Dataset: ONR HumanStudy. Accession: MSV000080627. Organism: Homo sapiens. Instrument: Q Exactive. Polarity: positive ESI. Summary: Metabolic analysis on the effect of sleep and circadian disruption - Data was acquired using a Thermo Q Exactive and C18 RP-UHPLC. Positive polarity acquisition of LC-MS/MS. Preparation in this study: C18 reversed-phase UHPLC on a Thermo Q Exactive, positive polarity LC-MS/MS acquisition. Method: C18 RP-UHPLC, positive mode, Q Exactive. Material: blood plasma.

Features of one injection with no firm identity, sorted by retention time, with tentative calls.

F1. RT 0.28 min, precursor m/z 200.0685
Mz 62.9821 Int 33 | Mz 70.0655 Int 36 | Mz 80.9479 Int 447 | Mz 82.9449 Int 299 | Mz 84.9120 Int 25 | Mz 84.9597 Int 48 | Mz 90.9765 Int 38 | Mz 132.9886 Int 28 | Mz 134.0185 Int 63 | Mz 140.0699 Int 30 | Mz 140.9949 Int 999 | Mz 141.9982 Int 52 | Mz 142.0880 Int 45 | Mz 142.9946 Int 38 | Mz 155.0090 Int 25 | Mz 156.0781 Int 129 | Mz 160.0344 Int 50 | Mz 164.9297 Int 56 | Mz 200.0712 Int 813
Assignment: Neutral losses: CO2 to 156.0781, C3H9N to 140.9949.

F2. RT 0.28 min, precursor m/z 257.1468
Mz 74.0966 Int 40 <C4H12N+> | Mz 80.9479 Int 382 | Mz 82.9449 Int 194 | Mz 104.1069 Int 197 <C5H14NO+> | Mz 112.8957 Int 26 | Mz 114.8930 Int 46 | Mz 122.9245 Int 40 | Mz 132.9871 Int 21 | Mz 138.9063 Int 21 | Mz 140.0682 Int 999 <C5H11NNaO2+> | Mz 140.9035 Int 28 | Mz 141.0718 Int 58 | Mz 154.9689 Int 114 | Mz 164.9298 Int 51 | Mz 191.0402 Int 81 | Mz 200.0406 Int 47 | Mz 212.9993 Int 30 | Mz 257.1465 Int 69 <C10H22N2NaO4+ precursor>
Assignment: Tentative composition C10H22N2NaO4+. This ion alone may not settle the call. Estimated probability 0.74.

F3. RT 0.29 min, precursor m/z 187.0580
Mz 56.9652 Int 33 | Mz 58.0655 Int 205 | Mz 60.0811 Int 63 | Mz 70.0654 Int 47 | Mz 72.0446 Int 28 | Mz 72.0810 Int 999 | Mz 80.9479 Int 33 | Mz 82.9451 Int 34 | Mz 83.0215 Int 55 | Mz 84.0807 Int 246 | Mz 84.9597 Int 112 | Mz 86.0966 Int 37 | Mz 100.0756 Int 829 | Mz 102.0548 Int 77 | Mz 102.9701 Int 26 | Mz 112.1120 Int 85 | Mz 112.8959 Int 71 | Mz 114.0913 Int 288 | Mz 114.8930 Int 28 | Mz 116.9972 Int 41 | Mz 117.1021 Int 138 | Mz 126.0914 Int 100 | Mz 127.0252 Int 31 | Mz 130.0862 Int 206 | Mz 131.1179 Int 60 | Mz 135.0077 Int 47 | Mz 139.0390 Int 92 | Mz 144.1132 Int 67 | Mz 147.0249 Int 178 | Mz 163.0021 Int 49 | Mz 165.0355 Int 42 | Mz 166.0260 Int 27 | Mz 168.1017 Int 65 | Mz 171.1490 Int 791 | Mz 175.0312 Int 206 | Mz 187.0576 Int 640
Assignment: Unknown.

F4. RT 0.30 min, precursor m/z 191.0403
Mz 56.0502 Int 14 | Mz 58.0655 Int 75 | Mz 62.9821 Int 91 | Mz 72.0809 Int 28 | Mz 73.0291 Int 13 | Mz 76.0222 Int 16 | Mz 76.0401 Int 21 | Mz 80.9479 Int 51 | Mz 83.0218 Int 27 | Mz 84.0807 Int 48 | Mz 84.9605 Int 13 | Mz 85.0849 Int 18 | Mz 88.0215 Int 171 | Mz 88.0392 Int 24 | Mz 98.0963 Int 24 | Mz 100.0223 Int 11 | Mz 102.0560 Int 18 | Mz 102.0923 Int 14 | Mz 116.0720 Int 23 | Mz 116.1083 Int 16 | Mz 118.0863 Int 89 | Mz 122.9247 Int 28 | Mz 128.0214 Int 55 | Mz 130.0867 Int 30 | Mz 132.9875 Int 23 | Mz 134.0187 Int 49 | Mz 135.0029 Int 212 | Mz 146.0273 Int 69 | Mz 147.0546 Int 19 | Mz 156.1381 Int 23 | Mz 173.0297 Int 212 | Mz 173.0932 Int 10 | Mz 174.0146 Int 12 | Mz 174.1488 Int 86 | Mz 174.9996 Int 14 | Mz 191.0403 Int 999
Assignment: Neutral losses: H2O to 173.0297.

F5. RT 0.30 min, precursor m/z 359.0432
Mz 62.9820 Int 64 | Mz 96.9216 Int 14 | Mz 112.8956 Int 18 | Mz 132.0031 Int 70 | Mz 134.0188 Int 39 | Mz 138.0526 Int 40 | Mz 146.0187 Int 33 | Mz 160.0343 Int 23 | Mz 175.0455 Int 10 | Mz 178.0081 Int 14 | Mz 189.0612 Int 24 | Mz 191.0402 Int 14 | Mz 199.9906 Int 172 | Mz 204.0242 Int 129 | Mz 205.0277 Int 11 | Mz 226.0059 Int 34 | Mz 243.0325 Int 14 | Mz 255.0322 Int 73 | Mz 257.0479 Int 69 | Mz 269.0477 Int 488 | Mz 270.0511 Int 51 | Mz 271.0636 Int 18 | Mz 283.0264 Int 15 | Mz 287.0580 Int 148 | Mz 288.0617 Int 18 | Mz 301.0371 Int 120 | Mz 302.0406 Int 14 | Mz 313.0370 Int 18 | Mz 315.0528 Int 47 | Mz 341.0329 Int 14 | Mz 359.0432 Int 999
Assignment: Ranked ion formulas (unconfirmed): C15H11N4O5S+, score 0.09.

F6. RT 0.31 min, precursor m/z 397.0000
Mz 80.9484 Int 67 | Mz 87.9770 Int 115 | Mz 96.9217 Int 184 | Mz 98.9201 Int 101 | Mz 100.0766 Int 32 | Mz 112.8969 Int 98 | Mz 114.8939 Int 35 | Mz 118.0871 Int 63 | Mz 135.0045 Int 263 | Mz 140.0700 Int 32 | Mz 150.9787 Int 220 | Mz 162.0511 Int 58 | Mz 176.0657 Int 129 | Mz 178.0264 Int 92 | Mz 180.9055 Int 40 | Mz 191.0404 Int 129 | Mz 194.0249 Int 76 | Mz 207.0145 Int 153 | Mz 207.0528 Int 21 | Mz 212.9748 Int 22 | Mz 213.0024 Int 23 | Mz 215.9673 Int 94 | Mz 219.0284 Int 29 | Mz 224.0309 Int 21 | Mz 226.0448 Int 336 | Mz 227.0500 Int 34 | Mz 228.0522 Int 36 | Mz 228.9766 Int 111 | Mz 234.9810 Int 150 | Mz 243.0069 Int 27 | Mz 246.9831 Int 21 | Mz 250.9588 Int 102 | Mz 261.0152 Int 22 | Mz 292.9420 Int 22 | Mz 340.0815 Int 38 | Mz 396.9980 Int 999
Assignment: Reads as inorganic or metal-containing ion. This scan alone may not settle the call. Estimated probability 0.74.

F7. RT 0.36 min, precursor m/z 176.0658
Mz 56.0499 Int 255 <C3H6N+> | Mz 56.9652 Int 33 | Mz 60.0560 Int 505 | Mz 70.0653 Int 736 <C4H8N+> | Mz 71.0686 Int 56 | Mz 72.0809 Int 46 <C4H10N+> | Mz 74.0602 Int 20 | Mz 84.0443 Int 25 | Mz 84.0808 Int 25 | Mz 102.0549 Int 999 <C4H8NO2+> | Mz 103.0584 Int 21 | Mz 112.0869 Int 62 | Mz 113.0708 Int 77 | Mz 114.0549 Int 24 | Mz 115.0866 Int 37 | Mz 116.0705 Int 454 | Mz 117.0740 Int 41 | Mz 130.0326 Int 46 | Mz 130.0500 Int 22 | Mz 130.0974 Int 180 | Mz 130.1227 Int 87 | Mz 131.0815 Int 83 | Mz 132.0655 Int 37 | Mz 139.0390 Int 108 | Mz 148.0436 Int 26 | Mz 152.0284 Int 21 | Mz 157.1084 Int 32 | Mz 158.0922 Int 153 | Mz 159.0762 Int 158 | Mz 160.0601 Int 54 | Mz 166.0262 Int 44 | Mz 172.9522 Int 21 | Mz 176.0656 Int 890 <C5H10N3O4+ precursor>
Assignment: Tentative composition C5H10N3O4+. The call may need more than this one scan. Estimated probability 0.59.
Possible structures for C5H9N3O4 [M+H]+ (probability): Guanidinosuccinate, N=C(N)NC(CC(=O)O)C(=O)O: 0.37; other: 0.63

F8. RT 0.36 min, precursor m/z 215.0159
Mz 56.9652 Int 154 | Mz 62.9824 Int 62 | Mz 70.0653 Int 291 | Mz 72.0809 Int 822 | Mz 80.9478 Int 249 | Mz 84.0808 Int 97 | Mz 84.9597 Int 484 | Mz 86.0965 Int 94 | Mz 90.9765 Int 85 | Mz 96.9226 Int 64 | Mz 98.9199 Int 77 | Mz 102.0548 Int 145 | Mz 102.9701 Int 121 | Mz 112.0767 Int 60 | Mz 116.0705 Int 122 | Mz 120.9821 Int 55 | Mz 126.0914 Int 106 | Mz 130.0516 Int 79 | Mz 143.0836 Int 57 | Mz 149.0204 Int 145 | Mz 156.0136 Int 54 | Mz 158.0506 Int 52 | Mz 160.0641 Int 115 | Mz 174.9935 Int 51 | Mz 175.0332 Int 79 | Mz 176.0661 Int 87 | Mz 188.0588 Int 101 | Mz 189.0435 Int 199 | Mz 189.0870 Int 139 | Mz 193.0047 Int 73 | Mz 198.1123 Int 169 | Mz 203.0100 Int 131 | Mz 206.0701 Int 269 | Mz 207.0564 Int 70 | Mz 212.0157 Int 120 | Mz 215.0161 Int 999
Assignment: Unknown.

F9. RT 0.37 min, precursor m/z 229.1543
Mz 58.0655 Int 15 <C3H8N+> | Mz 60.0811 Int 33 <C3H10N+ protonated trimethylamine> | Mz 70.0653 Int 69 <C4H8N+ pyrrolinium (proline/pyrrolidine immonium)> | Mz 114.0549 Int 10 <C5H8NO2+> | Mz 124.0757 Int 19 <C7H10NO+> | Mz 142.0862 Int 141 <C7H12NO2+> | Mz 143.0897 Int 14 | Mz 170.0811 Int 13 <C8H12NO3+> | Mz 229.1543 Int 999 <C11H21N2O3+ precursor>
Assignment: [M]+ of C11H21N2O3, probably Tmap, CC(C(=O)N1CCCC1C(=O)[O-])[N+](C)(C)C. Class: Carboxylic acids and derivatives. Estimated probability 0.71.
Possible structures for C11H20N2O3 [M]+ (probability): Tmap, CC(C(=O)N1CCCC1C(=O)[O-])[N+](C)(C)C: 0.71; other: 0.29

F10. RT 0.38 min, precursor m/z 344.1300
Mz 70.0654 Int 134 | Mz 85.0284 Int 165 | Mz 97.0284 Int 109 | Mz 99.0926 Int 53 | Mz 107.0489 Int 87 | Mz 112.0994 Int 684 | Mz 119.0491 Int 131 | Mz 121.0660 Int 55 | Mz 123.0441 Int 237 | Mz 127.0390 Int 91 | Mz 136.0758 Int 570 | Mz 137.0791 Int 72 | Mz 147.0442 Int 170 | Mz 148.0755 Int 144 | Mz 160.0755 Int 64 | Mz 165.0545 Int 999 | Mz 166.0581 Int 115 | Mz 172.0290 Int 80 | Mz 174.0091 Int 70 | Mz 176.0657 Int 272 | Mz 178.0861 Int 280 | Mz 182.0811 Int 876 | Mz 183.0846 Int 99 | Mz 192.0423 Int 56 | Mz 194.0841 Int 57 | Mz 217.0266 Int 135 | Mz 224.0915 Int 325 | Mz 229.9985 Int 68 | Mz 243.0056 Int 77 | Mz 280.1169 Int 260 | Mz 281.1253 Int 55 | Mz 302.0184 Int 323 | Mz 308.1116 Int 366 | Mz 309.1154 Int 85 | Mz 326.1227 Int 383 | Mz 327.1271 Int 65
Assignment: Small ions: 136.0758 C8H10NO+, 127.0390 C6H7O3+, 99.0926 C5H11N2+, 85.0284 C4H5O2+, 70.0654 C4H8N+. Often a marker: 136.0758 (tyrosine immonium); isomers are possible.

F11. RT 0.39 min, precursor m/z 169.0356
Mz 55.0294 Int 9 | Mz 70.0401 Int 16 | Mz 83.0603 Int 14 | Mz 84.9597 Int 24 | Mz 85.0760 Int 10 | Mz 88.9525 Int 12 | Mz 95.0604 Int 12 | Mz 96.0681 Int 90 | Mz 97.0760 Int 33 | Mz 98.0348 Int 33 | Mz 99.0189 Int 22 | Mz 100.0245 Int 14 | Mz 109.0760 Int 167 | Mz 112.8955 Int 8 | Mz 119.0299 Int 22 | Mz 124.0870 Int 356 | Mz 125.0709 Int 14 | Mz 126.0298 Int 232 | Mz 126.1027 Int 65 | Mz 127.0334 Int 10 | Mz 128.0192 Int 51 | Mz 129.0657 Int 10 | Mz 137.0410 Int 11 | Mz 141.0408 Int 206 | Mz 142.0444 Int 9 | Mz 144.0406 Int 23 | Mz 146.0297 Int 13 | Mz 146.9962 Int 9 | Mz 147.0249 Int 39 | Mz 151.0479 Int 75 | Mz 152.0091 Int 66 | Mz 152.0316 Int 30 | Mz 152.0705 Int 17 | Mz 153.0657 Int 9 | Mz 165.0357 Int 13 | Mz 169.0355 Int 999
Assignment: Ion formula C5H5N4O3+; adduct and structure open.

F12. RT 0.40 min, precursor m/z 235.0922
Mz 56.0499 Int 233 <C3H6N+> | Mz 74.0602 Int 22 | Mz 86.0600 Int 30 | Mz 88.0392 Int 31 | Mz 102.0549 Int 999 <C4H8NO2+ (piece *CCNCC(=O)O)> | Mz 103.0581 Int 47 | Mz 114.0550 Int 33 | Mz 132.0656 Int 297 <C5H10NO3+> | Mz 132.9873 Int 34 | Mz 143.0816 Int 36 | Mz 146.0600 Int 212 | Mz 158.0598 Int 24 | Mz 160.0603 Int 377 <C6H10NO4+ (piece *CCN(CC(=O)O)CC(=O)O)> | Mz 161.0639 Int 32 | Mz 171.0765 Int 23 | Mz 176.0659 Int 24 | Mz 189.0869 Int 200 <C7H13N2O4+> | Mz 217.0817 Int 136 <C8H13N2O5+> | Mz 219.0762 Int 49 | Mz 235.0919 Int 281 <C8H15N2O6+ precursor>
Assignment: [M+H]+ of C8H14N2O6, probably Ethylenediaminetriacetic acid, O=C(O)CNCCN(CC(=O)O)CC(=O)O. Class: Carboxylic acids and derivatives. Estimated probability 0.70.
Possible structures for C8H14N2O6 [M+H]+ (probability): Ethylenediaminetriacetic acid, O=C(O)CNCCN(CC(=O)O)CC(=O)O: 0.70; other: 0.30

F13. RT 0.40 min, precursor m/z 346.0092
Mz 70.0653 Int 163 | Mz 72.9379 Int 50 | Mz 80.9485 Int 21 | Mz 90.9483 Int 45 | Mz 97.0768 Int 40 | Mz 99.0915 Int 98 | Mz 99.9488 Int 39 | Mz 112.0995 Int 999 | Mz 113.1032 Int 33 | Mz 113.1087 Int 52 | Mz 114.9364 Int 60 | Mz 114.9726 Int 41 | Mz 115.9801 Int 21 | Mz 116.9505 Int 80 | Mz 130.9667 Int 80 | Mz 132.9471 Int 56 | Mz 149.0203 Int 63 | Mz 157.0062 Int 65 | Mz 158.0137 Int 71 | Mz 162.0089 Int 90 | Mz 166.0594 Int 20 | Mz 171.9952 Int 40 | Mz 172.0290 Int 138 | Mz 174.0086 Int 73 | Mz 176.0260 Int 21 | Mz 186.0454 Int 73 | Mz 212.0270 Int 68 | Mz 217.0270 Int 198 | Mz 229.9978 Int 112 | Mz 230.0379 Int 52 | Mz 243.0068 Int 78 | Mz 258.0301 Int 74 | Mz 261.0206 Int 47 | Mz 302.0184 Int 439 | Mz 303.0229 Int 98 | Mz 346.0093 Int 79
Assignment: Neutral losses: CO2 to 302.0184. Small ions: 99.0915 C5H11N2+, 70.0653 C4H8N+. Often a marker: 70.0653 (proline immonium); isomers are possible.

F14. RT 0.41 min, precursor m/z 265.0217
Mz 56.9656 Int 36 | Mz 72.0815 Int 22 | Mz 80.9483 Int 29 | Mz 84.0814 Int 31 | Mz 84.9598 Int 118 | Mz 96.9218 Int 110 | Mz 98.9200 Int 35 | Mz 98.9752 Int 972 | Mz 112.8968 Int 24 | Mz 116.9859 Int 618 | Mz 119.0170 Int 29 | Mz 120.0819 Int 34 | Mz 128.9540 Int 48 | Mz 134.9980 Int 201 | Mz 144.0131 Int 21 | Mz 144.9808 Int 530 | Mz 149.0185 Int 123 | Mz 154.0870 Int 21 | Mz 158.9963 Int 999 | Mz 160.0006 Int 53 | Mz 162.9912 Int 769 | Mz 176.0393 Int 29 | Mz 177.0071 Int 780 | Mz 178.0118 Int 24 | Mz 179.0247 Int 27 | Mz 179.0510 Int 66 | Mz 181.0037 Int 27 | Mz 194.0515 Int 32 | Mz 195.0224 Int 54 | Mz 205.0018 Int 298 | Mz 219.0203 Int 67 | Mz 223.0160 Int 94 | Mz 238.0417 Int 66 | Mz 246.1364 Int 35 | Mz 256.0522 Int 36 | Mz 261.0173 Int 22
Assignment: Reads as calcium adduct ion (CaC5H14O8Na+). Estimated probability 0.74.

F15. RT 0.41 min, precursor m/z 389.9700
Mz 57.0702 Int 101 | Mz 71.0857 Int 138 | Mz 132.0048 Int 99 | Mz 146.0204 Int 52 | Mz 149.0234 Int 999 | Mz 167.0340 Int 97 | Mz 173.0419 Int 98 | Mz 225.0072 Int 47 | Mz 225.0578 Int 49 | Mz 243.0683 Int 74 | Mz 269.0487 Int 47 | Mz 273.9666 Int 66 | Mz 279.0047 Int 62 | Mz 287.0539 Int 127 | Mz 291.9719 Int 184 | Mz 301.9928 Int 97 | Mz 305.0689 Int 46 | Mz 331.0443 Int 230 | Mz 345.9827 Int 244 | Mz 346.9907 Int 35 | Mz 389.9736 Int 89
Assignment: Small ions: 71.0857 C5H11+, 57.0702 C4H9+.

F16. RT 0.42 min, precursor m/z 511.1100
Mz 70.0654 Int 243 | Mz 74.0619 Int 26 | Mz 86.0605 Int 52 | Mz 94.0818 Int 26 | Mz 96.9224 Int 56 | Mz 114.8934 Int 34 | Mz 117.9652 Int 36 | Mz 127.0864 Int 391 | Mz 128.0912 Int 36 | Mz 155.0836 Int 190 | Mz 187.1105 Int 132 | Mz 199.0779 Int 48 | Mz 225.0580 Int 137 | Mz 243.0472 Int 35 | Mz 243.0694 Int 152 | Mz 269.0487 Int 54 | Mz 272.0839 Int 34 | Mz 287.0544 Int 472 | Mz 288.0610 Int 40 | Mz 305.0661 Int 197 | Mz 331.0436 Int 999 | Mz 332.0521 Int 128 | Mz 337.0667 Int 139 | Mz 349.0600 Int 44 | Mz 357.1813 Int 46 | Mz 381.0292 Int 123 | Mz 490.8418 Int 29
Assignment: Small ions: 86.0605 C4H8NO+, 70.0654 C4H8N+. Often a marker: 70.0654 (proline immonium); isomers are possible.
